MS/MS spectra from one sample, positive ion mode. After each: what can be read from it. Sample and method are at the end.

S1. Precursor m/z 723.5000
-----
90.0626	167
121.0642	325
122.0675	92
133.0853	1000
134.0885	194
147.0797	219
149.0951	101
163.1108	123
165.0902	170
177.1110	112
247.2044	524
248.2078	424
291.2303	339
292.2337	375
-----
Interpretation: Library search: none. Formula: undetermined. Fragments with one fitting formula: 133.0853 C6H13O3+, 121.0642 C8H9O+. Often a marker: 133.0853 (polyethylene glycol unit); isomers are possible. Elutes at 14.4 min.

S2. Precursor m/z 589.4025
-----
121.0643	212 C8H9O+
133.0853	1000 C6H13O3+
147.0795	102 C10H11O+
165.0902	378 C10H13O2+
177.1113	278 C8H17O4+
191.1058	72 C12H15O2+
209.1163	296 C12H17O3+
247.2045	298 C17H27O+
291.2306	696 C19H31O2+
315.1789	73 C16H27O6+
335.2561	115 C21H35O3+
359.2033	58 C18H31O7+
403.2304	381 C20H35O8+
529.3717	182 C29H53O8+ (CH4N2O lost)
-----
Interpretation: Likely formula C30H53NO9 ([M+NH4]+, ion C30H57N2O9+). (p = 0.80). Elutes at 14.6 min.
Candidates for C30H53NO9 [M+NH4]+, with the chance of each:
  CCCCCCCCCc1ccc(OCCOCCOCCOCCOCCOCCOCCOC(N)=O)cc1 (in silico): 0.11
  none of these: 0.89

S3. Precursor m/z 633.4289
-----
121.0644	166 C8H9O+
131.0697	73 C6H11O3+
133.0854	1000 C6H13O3+
147.0798	94 C10H11O+
165.0904	341 C10H13O2+
177.1115	252 C8H17O4+
191.1062	62 C12H15O2+
209.1164	153 C12H17O3+
247.2047	312 C17H27O+
273.2206	70 C19H29O+
291.2308	764 C19H31O2+
335.2569	125 C21H35O3+
447.2573	126 C22H39O9+
573.3975	92 C31H57O9+ (CH4N2O lost)
-----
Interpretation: Best ion formula, uncertain: C32H61N2O10+. (p = 0.57). Elutes at 14.4 min.
Candidates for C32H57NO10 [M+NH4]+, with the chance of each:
  CCCCCCCCCc1ccc(OCCOCCOCCOCCOCCOCCOCCOCCOC(N)=O)cc1 (in silico): 0.18
  none of these: 0.82

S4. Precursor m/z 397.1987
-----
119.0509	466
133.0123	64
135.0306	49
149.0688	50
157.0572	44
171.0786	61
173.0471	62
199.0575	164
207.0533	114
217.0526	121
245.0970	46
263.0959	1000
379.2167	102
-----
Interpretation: The ion is C24H29O5+. This scan alone may not settle the call. Much of the strong signal is not assigned to this ion. Elutes at 14.5 min.

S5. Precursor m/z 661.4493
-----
121.0643	304 C8H9O+
131.0698	87 C6H11O3+
133.0853	1000 C6H13O3+
147.0797	214 C10H11O+
149.0952	149 C10H13O+
163.1110	64 C11H15O+
165.0902	236 C10H13O2+
177.1113	144 C8H17O4+
191.1060	50 C12H15O2+
193.1214	50 C12H17O2+
247.2044	669 C17H27O+
273.2198	52 C19H29O+
289.2513	46 C20H33O+
291.2304	697 C19H31O2+
-----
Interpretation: [M+H]+ of C35H64O11; a weak lead is CCCCCCCCCc1ccc(OCCOCCOCCOCCOCCOCCOCCOCCOCCOCCO)cc1 or something close to it. (p = 0.52). Elutes at 14.4 min.
Candidates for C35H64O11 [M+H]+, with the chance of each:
  CCCCCCCCCc1ccc(OCCOCCOCCOCCOCCOCCOCCOCCOCCOCCO)cc1: 0.41
  CCCCCCCCCc1ccccc1OCCOCCOCCOCCOCCOCCOCCOCCOCCOCCO: 0.04
  none of these: 0.55

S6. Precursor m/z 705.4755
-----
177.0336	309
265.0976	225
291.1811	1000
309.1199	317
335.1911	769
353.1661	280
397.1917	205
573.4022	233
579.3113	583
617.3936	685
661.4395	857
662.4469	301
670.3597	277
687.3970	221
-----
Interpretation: Best ion formula, uncertain: C37H69O12+. This scan alone may not settle the call. Much of the strong signal is not assigned to this ion. Elutes at 14.4 min.

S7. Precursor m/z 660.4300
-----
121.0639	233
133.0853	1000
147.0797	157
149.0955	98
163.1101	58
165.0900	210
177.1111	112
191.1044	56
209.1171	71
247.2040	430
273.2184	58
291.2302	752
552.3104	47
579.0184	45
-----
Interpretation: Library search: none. Formula: undetermined. Fragments with one fitting formula: 149.0955 C10H13O+, 133.0853 C6H13O3+. Often a marker: 133.0853 (polyethylene glycol unit); isomers are possible. Elutes at 14.6 min.

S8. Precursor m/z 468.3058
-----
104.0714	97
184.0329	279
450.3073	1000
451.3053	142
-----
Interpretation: The ion is C22H47NO7P+. This scan alone may not settle the call. Much of the strong signal is not assigned to this ion. Elutes at 14.5 min.

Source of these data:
Source: Homo sapiens
Instrument: LTQ Orbitrap Velos
Preparation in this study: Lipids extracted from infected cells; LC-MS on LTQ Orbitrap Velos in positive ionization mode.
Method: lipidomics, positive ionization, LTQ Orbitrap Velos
Time: 0 h post-infection
Strain: 2B4
Material: cells
Treatment: icSARS-CoV infection
Dose: MOI 5
Data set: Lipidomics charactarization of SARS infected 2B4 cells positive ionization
